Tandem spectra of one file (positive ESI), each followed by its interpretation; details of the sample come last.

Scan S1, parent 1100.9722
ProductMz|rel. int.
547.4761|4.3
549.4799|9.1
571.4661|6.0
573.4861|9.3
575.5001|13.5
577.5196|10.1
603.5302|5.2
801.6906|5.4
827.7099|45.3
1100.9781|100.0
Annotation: Best ion formula, uncertain: C69H130NO8+. RT = 658 s

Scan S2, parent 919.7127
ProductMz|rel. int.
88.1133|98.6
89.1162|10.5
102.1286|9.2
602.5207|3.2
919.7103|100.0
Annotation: The ion is C57H100KO6+. Another ion of the same compound would help confirm this. RT = 613 s

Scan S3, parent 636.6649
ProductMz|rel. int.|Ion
268.2995|24.5|C18H38N+
286.3094|4.0|C18H40NO+
368.3912|7.8|C24H50NO+
601.5141|1.9|
601.5601|1.6|
618.5817|2.4|
618.6506|23.9|C42H84NO+ (H2O lost)
619.6421|1.1|C42H83O2+ (NH3 lost)
634.6354|0.9|
636.6606|100.0|C42H86NO2+ (precursor)
Annotation: Tentatively N-[(2S,3R)-3-hydroxyoctadecan-2-yl]tetracosanamide, CCCCCCCCCCCCCCCCCCCCCCCC(=O)NC(C)C(O)CCCCCCCCCCCCCCC or a related isomer (C42H85NO2, [M+H]+). Confidence 0.53. RT = 559 s.
Candidates for C42H85NO2 [M+H]+, with the chance of each: N-[(2S,3R)-3-hydroxyoctadecan-2-yl]tetracosanamide, CCCCCCCCCCCCCCCCCCCCCCCC(=O)NC(C)C(O)CCCCCCCCCCCCCCC, p=0.53; N-(1-hydroxyoctadecan-2-yl)tetracosanamide, CCCCCCCCCCCCCCCCCCCCCCCC(=O)NC(CO)CCCCCCCCCCCCCCCC, p=0.05; something else, p=0.42

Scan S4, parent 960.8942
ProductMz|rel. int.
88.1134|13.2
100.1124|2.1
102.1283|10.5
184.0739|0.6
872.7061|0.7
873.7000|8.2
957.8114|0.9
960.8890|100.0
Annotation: Best ion formula, uncertain: C61H118NO6+. RT = 643 s

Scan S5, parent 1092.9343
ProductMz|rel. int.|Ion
264.2686|3.8|
630.6162|16.2|C42H80NO2+
648.6271|14.3|C42H82NO3+
1074.9215|100.0|C66H124NO9+ (H2O lost)
1092.9336|27.4|C66H126NO10+ (precursor)
Annotation: C66H126NO10+; most likely C66H125NO10 as [M+H]+. No structure assigned. Confidence 0.99. RT = 599 s.
Candidates for C66H125NO10 [M+H]+, with the chance of each: CCCCCCC=CCCCCCCCCCC(=O)OC1C(OCC(NC(=O)C(O)CCCCCCCCCCCCCCCCCCCCCC)C(O)C=CCCCCCCCCCCCCC)OC(CO)C(O)C1O, p=0.15; something else, p=0.85

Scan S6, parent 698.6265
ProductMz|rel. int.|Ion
397.3307|48.1|C24H45O4+
411.3402|2.1|
425.3617|41.7|C26H49O4+
579.5340|69.9|C37H71O4+ (C5H13NO2 lost)
663.6085|3.6|
698.6255|100.0|C42H84NO6+ (precursor)
Annotation: Best ion formula, uncertain: C42H84NO6+. RT = 562 s

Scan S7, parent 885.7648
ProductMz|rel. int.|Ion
585.4892|1.8|C38H65O4+
586.4882|4.2|
587.5000|10.3|
588.5053|21.1|
590.5235|2.5|
599.5014|6.8|
600.5048|13.4|
602.5208|3.0|
868.7379|15.1|C55H98NO6+ (NH3 lost)
885.7669|100.0|C55H101N2O6+ (precursor)
Annotation: Best ion formula, uncertain: C55H101N2O6+. Another ion of the same compound would help confirm this. Confidence 0.61. RT = 599 s

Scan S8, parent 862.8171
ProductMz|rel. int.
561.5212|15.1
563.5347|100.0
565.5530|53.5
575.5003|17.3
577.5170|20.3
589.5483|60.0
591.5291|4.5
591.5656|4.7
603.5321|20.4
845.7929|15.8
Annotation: Best ion formula, uncertain: C55H108NO5+. Another ion of the same compound would help confirm this. RT = 657 s

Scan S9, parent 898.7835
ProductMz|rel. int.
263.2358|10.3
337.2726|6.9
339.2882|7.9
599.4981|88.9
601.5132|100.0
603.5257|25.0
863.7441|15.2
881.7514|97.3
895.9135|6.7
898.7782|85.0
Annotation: The ion is C57H104NO6+. RT = 611 s

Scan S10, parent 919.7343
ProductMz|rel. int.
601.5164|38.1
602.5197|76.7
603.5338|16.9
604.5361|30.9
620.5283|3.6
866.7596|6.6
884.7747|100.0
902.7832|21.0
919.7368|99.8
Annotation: The ion is C57H100NaO7+. Likely class: Glycerolipids. Another ion of the same compound would help confirm this. Confidence 0.97. RT = 563 s

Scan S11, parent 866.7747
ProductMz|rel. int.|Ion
549.4847|40.9|C35H65O4+
551.4999|21.3|C35H67O4+
575.5013|76.9|
577.5164|100.0|C37H69O4+
593.5048|8.1|
683.5896|8.2|
807.5834|13.0|
831.7345|24.5|
849.6955|6.3|
849.7510|17.7|C53H101O7+ (NH3 lost)
Annotation: C53H104NO7+; most likely C53H100O7 as [M+NH4]+. No structure assigned. Confidence 0.96. RT = 563 s

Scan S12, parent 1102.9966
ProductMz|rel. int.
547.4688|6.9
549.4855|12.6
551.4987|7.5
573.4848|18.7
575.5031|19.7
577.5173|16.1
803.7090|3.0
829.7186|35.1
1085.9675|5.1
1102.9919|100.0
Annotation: Best ion formula, uncertain: C69H132NO8+. RT = 666 s

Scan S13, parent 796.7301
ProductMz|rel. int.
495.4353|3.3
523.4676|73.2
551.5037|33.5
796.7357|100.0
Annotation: Best ion formula, uncertain: C49H98NO6+. A better scan would help confirm this. RT = 618 s

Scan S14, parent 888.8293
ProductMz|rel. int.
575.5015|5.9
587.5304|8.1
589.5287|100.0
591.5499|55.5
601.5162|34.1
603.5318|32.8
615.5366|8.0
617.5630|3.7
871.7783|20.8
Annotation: The ion is C57H110NO5+. A better scan would help confirm this. Much of the strong signal is not assigned to this ion. RT = 660 s

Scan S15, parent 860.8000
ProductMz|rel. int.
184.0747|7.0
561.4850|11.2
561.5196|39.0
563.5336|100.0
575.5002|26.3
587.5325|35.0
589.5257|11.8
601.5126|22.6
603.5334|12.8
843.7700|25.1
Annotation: The ion is C55H106NO5+. RT = 646 s

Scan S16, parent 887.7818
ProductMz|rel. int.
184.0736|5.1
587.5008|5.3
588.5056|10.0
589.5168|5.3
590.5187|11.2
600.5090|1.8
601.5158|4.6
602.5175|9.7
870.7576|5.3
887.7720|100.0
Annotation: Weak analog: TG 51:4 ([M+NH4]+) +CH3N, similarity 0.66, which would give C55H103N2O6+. Losses from the precursor: NH3 to 870.7576. RT = 609 s

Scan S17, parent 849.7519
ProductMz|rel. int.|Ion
184.0742|19.0|C9H12O4+•
549.4824|37.4|
575.4991|64.5|C37H67O4+
576.4850|17.8|
577.5159|100.0|C37H69O4+
578.5291|15.0|
664.6251|16.4|
762.5798|28.7|
767.6059|10.4|
831.7487|22.1|C53H99O6+ (H2O lost)
Annotation: Best ion formula, uncertain: C53H101O7+. Confidence 0.69. RT = 563 s

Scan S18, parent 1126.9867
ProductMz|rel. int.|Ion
571.4678|5.1|
573.4860|9.2|
575.5009|9.3|
577.5195|6.1|
597.4795|6.6|
601.5182|6.1|
827.7100|11.2|C53H95O6+
853.7224|66.7|C55H97O6+
855.7416|7.7|C55H99O6+
1126.9893|100.0|C71H132NO8+ (precursor)
Annotation: Best ion formula, uncertain: C71H132NO8+. Likely class: Glycerolipids. Confidence 0.67. RT = 661 s

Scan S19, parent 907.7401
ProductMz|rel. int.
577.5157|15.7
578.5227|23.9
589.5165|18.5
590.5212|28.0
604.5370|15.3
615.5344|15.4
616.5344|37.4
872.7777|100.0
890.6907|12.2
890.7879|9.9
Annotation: Best ion formula, uncertain: C57H99N2O6+. Another ion of the same compound would help confirm this. Confidence 0.82. RT = 571 s

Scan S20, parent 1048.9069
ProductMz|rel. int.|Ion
264.2681|7.7|C18H34N+
586.5900|5.5|C40H76NO+
604.5994|10.6|C40H78NO2+
630.6152|6.5|C42H80NO2+
1030.8939|100.0|C64H120NO8+ (H2O lost)
1048.9047|34.0|C64H122NO9+ (precursor)
Annotation: Best ion formula, uncertain: C64H122NO9+. Confidence 0.89. RT = 589 s

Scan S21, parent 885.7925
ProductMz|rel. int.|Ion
537.5222|1.8|C35H69O3+
538.5231|3.2|
601.5159|16.1|C39H69O4+
603.5324|15.9|C39H71O4+
605.5406|2.9|
612.5422|1.8|
626.5189|1.2|
867.7733|4.1|C57H103O5+ (H2O lost)
868.7762|3.4|
885.7834|100.0|C57H105O6+ (precursor)
Annotation: Best ion formula, uncertain: C57H105O6+. RT = 638 s

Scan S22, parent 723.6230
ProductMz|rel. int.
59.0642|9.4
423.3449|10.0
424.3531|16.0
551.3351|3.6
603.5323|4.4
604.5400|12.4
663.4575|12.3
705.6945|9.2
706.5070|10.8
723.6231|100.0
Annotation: Best ion formula, uncertain: C43H83N2O6+. Another ion of the same compound would help confirm this. Confidence 0.64. RT = 532 s

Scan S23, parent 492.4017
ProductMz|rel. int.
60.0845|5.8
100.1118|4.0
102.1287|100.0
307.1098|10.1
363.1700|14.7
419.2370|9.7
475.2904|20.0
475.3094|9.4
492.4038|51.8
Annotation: Formula candidates: C30H54NO4+ 0.16. Small ions: 102.1287 C6H16N+. RT = 562 s

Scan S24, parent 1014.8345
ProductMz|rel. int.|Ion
184.0736|1.9|C10H11NNaO+
646.4095|0.9|
689.6272|0.7|
872.7075|18.4|C52H97NaO8+•
894.6826|1.1|
954.7003|11.2|
970.7087|1.8|
985.2592|1.0|
996.8566|1.4|
1014.8276|100.0|C60H113NNaO9+ (precursor)
Annotation: Likely the lipid HexCer 54:3;O3 (C60H113NO9, [M+Na]+). Another ion of the same compound would help confirm this. Confidence 0.84. RT = 561 s

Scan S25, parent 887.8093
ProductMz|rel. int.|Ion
184.0743|14.0|C9H12O4+•
587.5350|8.6|C39H71O3+
588.5328|20.0|
589.5531|11.5|C39H73O3+
590.5483|26.8|
602.5252|10.6|C39H70O4+•
603.5316|63.1|C39H71O4+
605.5471|100.0|C39H73O4+
607.5591|6.1|
870.7945|13.4|
Annotation: C57H107O6+; most likely C57H106O6 as [M+H]+. No structure assigned. A better scan would help confirm this. Confidence 0.89. RT = 648 s

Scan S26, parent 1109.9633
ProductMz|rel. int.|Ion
630.6154|12.0|C42H80NO2+
648.6273|9.2|C42H82NO3+
1074.9230|100.0|C66H124NO9+ (H2O + NH3 lost)
1092.9323|44.8|C66H126NO10+ (NH3 lost)
1109.9562|8.9|C66H129N2O10+ (precursor)
Annotation: C66H129N2O10+; most likely C66H125NO10 as [M+NH4]+. No structure assigned. Confidence 0.87. RT = 600 s.
Candidates for C66H125NO10 [M+NH4]+, with the chance of each: CCCCCCCCC=CCCCCCCCC(=O)OCCCCCCCCCCCCCCCCCCCCCCCCCCCC(=O)NC(COC1OC(CO)C(O)C(O)C1O)C(O)C=CCCCCCCCCC, p=0.14; CCCCCCC=CCCCCCCCCCC(=O)OC1C(OCC(NC(=O)C(O)CCCCCCCCCCCCCCCCCCCCCC)C(O)C=CCCCCCCCCCCCCC)OC(CO)C(O)C1O, p=0.14; CCCCCCCCC=CCCCCCCCC(=O)OCCCCCCCCCCCCCCCCCCCCCCCC(=O)NC(COC1OC(CO)C(O)C(O)C1O)C(O)C=CCCCCCCCCCCCCC (in silico), p=0.07; CCCCCCCCCCCCCC=CC(O)C(COC1OC(CO)C(O)C(O)C1O)NC(=O)CCCCCCCCCCCC=CCCCCCCCCCCCCCCOC(=O)CCCCCCCCCCCCC, p=0.04; something else, p=0.61

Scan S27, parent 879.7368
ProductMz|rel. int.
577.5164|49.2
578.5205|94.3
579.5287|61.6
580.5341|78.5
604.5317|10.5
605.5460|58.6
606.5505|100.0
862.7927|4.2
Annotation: Best ion formula, uncertain: C57H99O6+. Another ion of the same compound would help confirm this. RT = 655 s

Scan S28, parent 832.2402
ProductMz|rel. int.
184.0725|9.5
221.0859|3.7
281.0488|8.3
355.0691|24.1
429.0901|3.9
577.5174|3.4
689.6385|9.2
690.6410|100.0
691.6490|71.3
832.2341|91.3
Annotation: Likely siloxane background ion. A better scan would help confirm this. Confidence 0.93. RT = 542 s

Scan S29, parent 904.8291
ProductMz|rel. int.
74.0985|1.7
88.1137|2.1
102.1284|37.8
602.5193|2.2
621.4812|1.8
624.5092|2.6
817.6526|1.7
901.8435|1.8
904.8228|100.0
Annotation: Best ion formula, uncertain: C57H110NO6+. A better scan would help confirm this. Confidence 0.70. RT = 606 s

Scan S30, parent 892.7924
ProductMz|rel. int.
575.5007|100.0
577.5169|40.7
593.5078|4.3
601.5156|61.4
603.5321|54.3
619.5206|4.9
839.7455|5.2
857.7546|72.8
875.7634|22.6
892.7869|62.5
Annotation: Losses from the precursor: NH3 to 875.7634, H2O + NH3 to 857.7546. RT = 560 s

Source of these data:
Species: Mus musculus
Run details: health: diabetic; genotype: db/db; material: sciatic nerve; enos background: +/+
Data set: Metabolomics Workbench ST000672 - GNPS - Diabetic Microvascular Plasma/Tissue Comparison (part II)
Tags: Metabolomics Workbench, ST000672, MS analysis
MassIVE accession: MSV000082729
